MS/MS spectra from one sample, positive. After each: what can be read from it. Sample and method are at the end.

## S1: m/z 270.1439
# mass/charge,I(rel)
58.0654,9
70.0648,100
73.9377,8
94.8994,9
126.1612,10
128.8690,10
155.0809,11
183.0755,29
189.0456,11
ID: Ion C12H20N3O4+, likely [M+H]+ of C12H19N3O4; structure open. Elutes at 4.9 min. CE 35.
Peaks: m/z 58.0654 C3H8N+ | m/z 70.0648 C4H8N+ | m/z 155.0809 C7H11N2O2+ | m/z 183.0755 C8H11N2O3+ loss of C4H9NO

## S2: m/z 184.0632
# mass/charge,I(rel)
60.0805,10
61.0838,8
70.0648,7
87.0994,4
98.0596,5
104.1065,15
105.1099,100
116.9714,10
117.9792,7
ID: Ion formula C5H14NO4S+; adduct and structure open. A better scan would help confirm this. Some main peaks are unassigned, so the spectrum may be mixed. Elutes at 4.9 min. CE 35.

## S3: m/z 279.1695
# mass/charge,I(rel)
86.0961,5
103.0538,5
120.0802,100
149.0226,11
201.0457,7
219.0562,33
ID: Tentative composition C15H23N2O3+. The spectrum may be mixed. Elutes at 4.9 min. CE 35.
Peaks: m/z 86.0961 C5H12N+ | m/z 103.0538 C8H7+ | m/z 120.0802 C8H10N+ | m/z 149.0226 C8H5O3+

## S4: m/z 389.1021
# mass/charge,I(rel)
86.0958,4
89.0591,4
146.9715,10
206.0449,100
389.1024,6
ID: [2M+Na]+ of C5H13NO4S; best candidate, uncertain: choline sulfate, C[N+](C)(C)CCOS(=O)(=O)[O-]. Class: Organic sulfuric acids and derivatives. Another ion of the same compound would help confirm this. Elutes at 4.9 min. CE 35.
Peaks: m/z 86.0958 C5H12N+ | m/z 206.0449 C5H13NNaO4S+ | m/z 389.1024 C10H26N2NaO8S2+ (precursor)

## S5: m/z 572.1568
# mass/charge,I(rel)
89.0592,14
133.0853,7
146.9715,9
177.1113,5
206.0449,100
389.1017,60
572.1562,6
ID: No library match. Formula: undetermined. Elutes at 4.9 min. CE 35.

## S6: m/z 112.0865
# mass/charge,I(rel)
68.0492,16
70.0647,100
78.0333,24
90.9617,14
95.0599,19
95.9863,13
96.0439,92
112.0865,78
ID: Ion formula C5H10N3+; adduct and structure open. Possibly formed in the source. Elutes at 4.9 min. CE 35.

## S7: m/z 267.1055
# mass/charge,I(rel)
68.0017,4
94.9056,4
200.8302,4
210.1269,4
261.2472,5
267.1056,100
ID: Ion formula C9H16N4NaO4+; adduct and structure open. Another ion of the same compound would help confirm this. Elutes at 4.9 min. CE 35.

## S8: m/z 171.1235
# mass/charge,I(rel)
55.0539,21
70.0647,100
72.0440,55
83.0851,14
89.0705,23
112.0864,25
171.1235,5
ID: Ion C7H15N4O+, likely [M+H]+ of C7H14N4O; structure open. The spectrum may be mixed. Elutes at 5.0 min. CE 35.
Peaks: m/z 55.0539 C4H7+ | m/z 70.0647 C4H8N+ | m/z 72.0440 C3H6NO+ loss of C4H9N3 | m/z 89.0705 C3H9N2O+ loss of C4H6N2 | m/z 112.0864 C5H10N3+ loss of C2H5NO | m/z 171.1235 C7H15N4O+ (precursor)
Candidates for C7H14N4O [M+H]+, with the chance of each: CC(=O)NC1CCCN1C(=N)N (in silico), p=0.14 | CC(=O)NCCC1CN=C(N)N1, p=0.06 | CNC(=O)C1CCCN1C(=N)N (in silico), p=0.03 | N=C(N)N1CCCC1CC(N)=O (in silico), p=0.03 | not listed, p=0.74

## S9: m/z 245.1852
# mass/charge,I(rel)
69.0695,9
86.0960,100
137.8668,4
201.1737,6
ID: Ion C12H25N2O3+, likely [M+H]+ of C12H24N2O3; structure open. Elutes at 5.0 min. CE 35.
Peaks: m/z 69.0695 C5H9+ | m/z 86.0960 C5H12N+

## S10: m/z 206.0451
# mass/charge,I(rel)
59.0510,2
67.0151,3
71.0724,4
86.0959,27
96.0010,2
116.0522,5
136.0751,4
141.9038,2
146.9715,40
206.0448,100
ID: [M+Na]+ of C5H13NO4S, probably choline sulfate, C[N+](C)(C)CCOS(=O)(=O)[O-]. Elutes at 5.0 min. CE 35.
Peaks: m/z 67.0151 C2H4NaO+ | m/z 86.0959 C5H12N+ | m/z 146.9715 C2H4NaO4S+ loss of C3H9N | m/z 206.0448 C5H13NNaO4S+ (precursor)
Candidates for C5H13NO4S [M+Na]+, with the chance of each: choline sulfate, C[N+](C)(C)CCOS(=O)(=O)[O-], p=0.78 | not listed, p=0.22

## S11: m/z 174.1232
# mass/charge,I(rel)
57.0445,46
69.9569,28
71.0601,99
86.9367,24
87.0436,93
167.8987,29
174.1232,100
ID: Ion C7H16N3O2+, likely [M+H]+ of C7H15N3O2; structure open. Elutes at 5.0 min. CE 35.
Peaks: m/z 57.0445 C2H5N2+ | m/z 71.0601 C3H7N2+ | m/z 87.0436 C4H7O2+ loss of C3H9N3 | m/z 174.1232 C7H16N3O2+ (precursor)

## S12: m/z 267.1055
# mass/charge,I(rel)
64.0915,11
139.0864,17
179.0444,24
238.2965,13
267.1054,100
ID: Tentative composition C9H16N4NaO4+. Class: Carboxylic acids and derivatives. Another ion of the same compound would help confirm this. Elutes at 5.0 min. CE 35.
Peaks: m/z 139.0864 C7H11N2O+ | m/z 179.0444 C8H7N2O3+ loss of CH9N2NaO | m/z 267.1054 C9H16N4NaO4+ (precursor)

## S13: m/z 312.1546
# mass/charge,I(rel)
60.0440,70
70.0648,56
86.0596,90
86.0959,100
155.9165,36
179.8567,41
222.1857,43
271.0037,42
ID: Tentative composition C14H22N3O5+. A better scan would help confirm this. Elutes at 5.0 min. CE 35.
Peaks: m/z 60.0440 C2H6NO+ | m/z 70.0648 C4H8N+ | m/z 86.0596 C4H8NO+ | m/z 86.0959 C5H12N+

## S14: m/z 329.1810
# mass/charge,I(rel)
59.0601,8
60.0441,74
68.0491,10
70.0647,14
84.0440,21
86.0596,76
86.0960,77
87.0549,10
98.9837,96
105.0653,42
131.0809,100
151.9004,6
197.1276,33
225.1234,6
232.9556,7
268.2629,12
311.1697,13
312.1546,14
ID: Ion C14H25N4O5+, likely [M+H]+ of C14H24N4O5; structure open. Elutes at 5.0 min. CE 35.
Peaks: m/z 59.0601 C2H7N2+ | m/z 60.0441 C2H6NO+ | m/z 68.0491 C4H6N+ | m/z 70.0647 C4H8N+ | m/z 84.0440 C4H6NO+ | m/z 86.0596 C4H8NO+ | m/z 86.0960 C5H12N+ | m/z 87.0549 C3H7N2O+ | m/z 105.0653 C3H9N2O2+ | m/z 131.0809 C5H11N2O2+ | m/z 197.1276 C10H17N2O2+ | m/z 311.1697 C14H23N4O4+ loss of H2O | m/z 312.1546 C14H22N3O5+ loss of NH3

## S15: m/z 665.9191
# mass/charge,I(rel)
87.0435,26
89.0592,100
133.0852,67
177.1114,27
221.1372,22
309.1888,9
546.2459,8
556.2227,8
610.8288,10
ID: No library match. Formula: undetermined. The spectrum may be mixed. Elutes at 5.0 min. CE 35.

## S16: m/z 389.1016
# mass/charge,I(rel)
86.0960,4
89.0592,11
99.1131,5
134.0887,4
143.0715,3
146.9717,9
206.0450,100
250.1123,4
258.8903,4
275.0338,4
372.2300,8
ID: [2M+Na]+ of C5H13NO4S, probably choline sulfate, C[N+](C)(C)CCOS(=O)(=O)[O-]. Another ion of the same compound would help confirm this. Elutes at 5.0 min. CE 35.
Peaks: m/z 89.0592 C4H9O2+ | m/z 206.0450 C5H13NNaO4S+

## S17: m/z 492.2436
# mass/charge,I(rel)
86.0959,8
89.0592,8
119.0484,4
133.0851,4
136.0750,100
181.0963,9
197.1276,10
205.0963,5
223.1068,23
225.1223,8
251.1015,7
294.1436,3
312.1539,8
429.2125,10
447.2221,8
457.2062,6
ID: Ion C23H34N5O7+, likely [M+H]+ of C23H33N5O7; structure open. Elutes at 5.0 min. CE 35.
Peaks: m/z 86.0959 C5H12N+ | m/z 89.0592 C4H9O2+ | m/z 136.0750 C8H10NO+ | m/z 181.0963 C9H13N2O2+ | m/z 197.1276 C10H17N2O2+ | m/z 205.0963 C11H13N2O2+ | m/z 223.1068 C11H15N2O3+ | m/z 225.1223 C11H17N2O3+ | m/z 251.1015 C12H15N2O4+ | m/z 312.1539 C14H22N3O5+ | m/z 447.2221 C22H31N4O6+ loss of CH3NO | m/z 457.2062 C23H29N4O6+ loss of H2O + NH3
Candidates for C23H33N5O7 [M+H]+, with the chance of each: CC(C)CC(NC(=O)C1CCC(=O)N1)C(=O)NC(CO)C(=O)NC(Cc1ccc(O)cc1)C(N)=O (in silico), p=0.14 | not listed, p=0.86

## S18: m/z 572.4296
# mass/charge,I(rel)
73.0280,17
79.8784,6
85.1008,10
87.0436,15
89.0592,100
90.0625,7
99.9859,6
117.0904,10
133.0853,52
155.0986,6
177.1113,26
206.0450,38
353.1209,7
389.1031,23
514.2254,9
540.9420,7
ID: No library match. Formula: undetermined. The spectrum may be mixed. Elutes at 5.0 min. CE 35.

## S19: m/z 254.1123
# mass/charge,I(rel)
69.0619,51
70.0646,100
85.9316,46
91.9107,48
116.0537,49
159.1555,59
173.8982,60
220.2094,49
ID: Tentative composition C11H16N3O4+. A better scan would help confirm this. Some main peaks are unassigned, so the spectrum may be mixed. The spectrum may be mixed. Elutes at 5.0 min. CE 35.

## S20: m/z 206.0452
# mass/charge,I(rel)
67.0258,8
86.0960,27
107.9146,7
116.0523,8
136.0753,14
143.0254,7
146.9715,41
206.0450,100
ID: [M+Na]+ of C5H13NO4S, probably choline sulfate, C[N+](C)(C)CCOS(=O)(=O)[O-]. Elutes at 5.0 min. CE 35.
Peaks: m/z 86.0960 C5H12N+ | m/z 146.9715 C2H4NaO4S+ loss of C3H9N | m/z 206.0450 C5H13NNaO4S+ (precursor)
Candidates for C5H13NO4S [M+Na]+, with the chance of each: choline sulfate, C[N+](C)(C)CCOS(=O)(=O)[O-], p=0.77 | not listed, p=0.23

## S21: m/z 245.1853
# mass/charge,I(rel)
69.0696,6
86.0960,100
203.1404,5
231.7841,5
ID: Ion C12H25N2O3+, likely [M+H]+ of C12H24N2O3; structure open. Elutes at 5.0 min. CE 35.
Peaks: m/z 69.0696 C5H9+ | m/z 86.0960 C5H12N+
Candidates for C12H24N2O3 [M+H]+, with the chance of each: H-Leu-Ile-OH, CCC(C)C(NC(=O)C(N)CC(C)C)C(=O)O, p=0.16 | Leucylleucine, CC(C)CC(N)C(=O)NC(CC(C)C)C(=O)O, p=0.10 | H-Ile-Leu-OH, CCC(C)C(N)C(=O)NC(CC(C)C)C(=O)O, p=0.03 | 2-[[(2S)-2-amino-4-methylpentanoyl]amino]hexanoic acid, CCCCC(NC(=O)C(N)CC(C)C)C(=O)O, p=0.03 | not listed, p=0.68

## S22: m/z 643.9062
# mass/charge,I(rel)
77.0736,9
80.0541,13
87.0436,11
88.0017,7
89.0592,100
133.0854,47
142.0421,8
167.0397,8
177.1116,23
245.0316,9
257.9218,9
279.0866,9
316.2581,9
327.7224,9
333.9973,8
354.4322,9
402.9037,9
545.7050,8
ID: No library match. Formula: undetermined. The spectrum may be mixed. Elutes at 5.0 min. CE 35.

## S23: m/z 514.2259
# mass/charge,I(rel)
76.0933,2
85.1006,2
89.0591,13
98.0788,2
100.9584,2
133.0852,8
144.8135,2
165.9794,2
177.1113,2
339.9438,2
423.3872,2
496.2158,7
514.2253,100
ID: Tentative composition C23H33N5NaO7+. A better scan would help confirm this. The spectrum may be mixed. Elutes at 5.1 min. CE 35.
Peaks: m/z 85.1006 C6H13+ | m/z 89.0591 C4H9O2+ | m/z 133.0852 C6H13O3+ | m/z 177.1113 C8H17O4+ | m/z 496.2158 C23H31N5NaO6+ loss of H2O | m/z 514.2253 C23H33N5NaO7+ (precursor)

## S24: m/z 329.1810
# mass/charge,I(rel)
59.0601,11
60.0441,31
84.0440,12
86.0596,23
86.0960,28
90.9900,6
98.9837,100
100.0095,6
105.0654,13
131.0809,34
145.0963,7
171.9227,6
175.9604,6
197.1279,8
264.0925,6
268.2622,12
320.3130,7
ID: Ion C14H25N4O5+, likely [M+H]+ of C14H24N4O5; structure open. A better scan would help confirm this. Elutes at 5.1 min. CE 35.
Peaks: m/z 59.0601 C2H7N2+ | m/z 60.0441 C2H6NO+ | m/z 84.0440 C4H6NO+ | m/z 86.0596 C4H8NO+ | m/z 86.0960 C5H12N+ | m/z 105.0654 C3H9N2O2+ | m/z 131.0809 C5H11N2O2+ | m/z 145.0963 C6H13N2O2+ | m/z 197.1279 C10H17N2O2+

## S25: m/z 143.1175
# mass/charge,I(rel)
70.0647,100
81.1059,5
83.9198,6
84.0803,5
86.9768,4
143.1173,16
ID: Ion C7H15N2O+, likely [M+H]+ of C7H14N2O; structure open. Class: Carboxylic acids and derivatives. Elutes at 5.1 min. CE 35.
Peaks: m/z 70.0647 C4H8N+ loss of C3H7NO | m/z 84.0803 C5H10N+ loss of C2H5NO | m/z 143.1173 C7H15N2O+ (precursor)
Candidates for C7H14N2O [M+H]+, with the chance of each: N-ethylpyrrolidine-2-carboxamide, CCNC(=O)C1CCCN1, p=0.10 | N,N-dimethylpyrrolidine-2-carboxamide, CN(C)C(=O)C1CCCN1, p=0.05 | not listed, p=0.85

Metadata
Source: Homo sapiens
Acquired on: Obitrap ID-X Tribrid
Study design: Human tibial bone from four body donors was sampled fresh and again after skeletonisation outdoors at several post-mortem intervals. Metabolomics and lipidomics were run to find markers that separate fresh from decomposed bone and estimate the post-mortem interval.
Clinical group: deceased body donor
Material: tibial bone
Method: HILIC, positive ESI, metabolomics
Decomposition stage: Skeletonised
Time: 790 days post-mortem
Title: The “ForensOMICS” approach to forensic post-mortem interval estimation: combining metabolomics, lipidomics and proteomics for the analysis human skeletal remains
